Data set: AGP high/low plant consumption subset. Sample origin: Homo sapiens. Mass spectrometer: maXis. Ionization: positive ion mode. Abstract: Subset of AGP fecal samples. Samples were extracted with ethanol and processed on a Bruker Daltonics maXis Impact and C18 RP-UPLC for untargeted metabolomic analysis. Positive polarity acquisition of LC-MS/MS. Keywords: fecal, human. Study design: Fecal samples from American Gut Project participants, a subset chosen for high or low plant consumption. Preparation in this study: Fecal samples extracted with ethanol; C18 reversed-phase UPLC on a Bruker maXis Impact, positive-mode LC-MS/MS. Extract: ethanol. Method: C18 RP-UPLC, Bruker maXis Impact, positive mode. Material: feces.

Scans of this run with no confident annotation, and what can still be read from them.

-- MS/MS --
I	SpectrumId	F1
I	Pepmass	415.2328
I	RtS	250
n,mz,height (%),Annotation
1,79.053,8,C6H7+
2,81.069,6,C6H9+
3,91.054,8,C7H7+
4,93.067,3,
5,95.085,9,C7H11+
6,105.069,9,C8H9+
7,107.087,5,
8,117.068,5,
9,119.085,26,C9H11+
10,120.088,4,
11,121.100,4,C9H13+
12,131.086,6,C10H11+
13,133.101,18,C10H13+
14,135.115,3,
15,147.116,10,C11H15+
16,175.148,100,C13H19+
17,176.153,14,
18,355.264,5,
19,357.277,9,
20,413.264,8,
21,415.231,66,C21H35O8+ precursor
ID: Likely formula C21H34O8 ([M+H]+, ion C21H35O8+). (p = 0.88).
Structure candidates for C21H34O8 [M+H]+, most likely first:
- CC(=O)OC(C)C=CC1=C(C)CC(OC2OC(CO)C(O)C(O)C2O)CC1(C)C (in silico), p=11%
- none of these, p=89%

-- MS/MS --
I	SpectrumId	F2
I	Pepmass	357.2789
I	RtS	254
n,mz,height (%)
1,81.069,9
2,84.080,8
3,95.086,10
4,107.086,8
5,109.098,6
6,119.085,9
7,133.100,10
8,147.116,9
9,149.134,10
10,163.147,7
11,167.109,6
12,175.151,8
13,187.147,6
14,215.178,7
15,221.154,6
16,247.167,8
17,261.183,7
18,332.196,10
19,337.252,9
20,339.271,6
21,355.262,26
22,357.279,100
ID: Small ions: 163.147 C12H19+, 147.116 C11H15+, 133.100 C10H13+, 119.085 C9H11+, 84.080 C5H10N+. Commonly read as 84.080 (lysine or pipecolate immonium), though other structures fit.

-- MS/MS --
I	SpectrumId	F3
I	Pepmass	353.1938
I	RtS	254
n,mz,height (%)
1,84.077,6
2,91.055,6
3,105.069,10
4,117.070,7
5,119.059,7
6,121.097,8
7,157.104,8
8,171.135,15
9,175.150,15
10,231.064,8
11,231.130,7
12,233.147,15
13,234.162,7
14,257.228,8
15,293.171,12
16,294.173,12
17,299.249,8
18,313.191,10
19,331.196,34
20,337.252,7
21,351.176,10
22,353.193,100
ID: Ion formula probably C17H30NaO6+. A better scan would help confirm this.

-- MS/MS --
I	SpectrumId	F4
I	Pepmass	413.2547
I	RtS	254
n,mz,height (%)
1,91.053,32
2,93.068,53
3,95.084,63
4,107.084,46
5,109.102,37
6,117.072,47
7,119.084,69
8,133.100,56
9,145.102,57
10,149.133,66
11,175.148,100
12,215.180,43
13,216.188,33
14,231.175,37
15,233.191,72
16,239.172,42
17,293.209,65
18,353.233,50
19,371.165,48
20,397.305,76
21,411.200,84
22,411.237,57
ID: Precursor loses C2H4O2 to 353.233, C6H12O6 to 233.191. Small ions: 133.100 C10H13+.

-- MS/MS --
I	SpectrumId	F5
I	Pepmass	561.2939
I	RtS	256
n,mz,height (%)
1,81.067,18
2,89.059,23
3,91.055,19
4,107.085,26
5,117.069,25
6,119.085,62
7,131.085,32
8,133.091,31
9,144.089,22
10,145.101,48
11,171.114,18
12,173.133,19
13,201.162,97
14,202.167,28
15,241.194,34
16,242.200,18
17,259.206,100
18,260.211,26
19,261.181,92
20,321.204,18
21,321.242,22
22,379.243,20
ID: Small ions: 145.101 C11H13+, 131.085 C10H11+, 119.085 C9H11+, 107.085 C8H11+, 89.059 C4H9O2+. Commonly read as 89.059 (polyethylene glycol unit), though other structures fit.

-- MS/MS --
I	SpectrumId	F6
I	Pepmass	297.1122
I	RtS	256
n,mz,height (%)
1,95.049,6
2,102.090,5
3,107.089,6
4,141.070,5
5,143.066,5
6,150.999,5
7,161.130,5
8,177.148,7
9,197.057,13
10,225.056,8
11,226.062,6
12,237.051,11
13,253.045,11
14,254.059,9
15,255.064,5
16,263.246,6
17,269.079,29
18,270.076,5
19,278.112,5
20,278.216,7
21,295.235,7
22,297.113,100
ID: Precursor loses C2H4 to 269.079, C3H6 to 255.064. Small ions: 95.049 C6H7O+.

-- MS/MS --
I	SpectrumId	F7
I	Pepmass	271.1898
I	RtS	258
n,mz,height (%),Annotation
1,81.069,48,C6H9+
2,83.085,6,C6H11+
3,95.084,100,
4,96.088,8,
5,109.100,35,C8H13+
6,151.147,78,C11H19+
7,213.104,3,
8,254.249,15,
ID: Likely formula C15H26O4 ([M+H]+, ion C15H27O4+). A better scan would help confirm this. (p = 0.88)

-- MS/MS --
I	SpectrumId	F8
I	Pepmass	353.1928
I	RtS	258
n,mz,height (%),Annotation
1,81.069,2,C6H9+
2,83.008,1,
3,95.085,10,C7H11+
4,109.099,4,
5,113.966,1,
6,151.149,6,
7,154.137,1,
8,159.123,1,
9,160.119,1,
10,175.147,2,C13H19+
11,212.169,1,
12,233.151,6,C13H22NaO2+
13,271.191,2,
14,291.195,3,
15,293.172,25,C15H26NaO4+ (loss of C2H4O2)
16,294.174,6,
17,294.223,1,
18,307.165,2,
19,331.190,2,
20,351.142,2,
21,351.211,14,
22,353.193,100,C17H30NaO6+ precursor
ID: Ion formula probably C17H30NaO6+. A better scan would help confirm this. (p = 0.81)
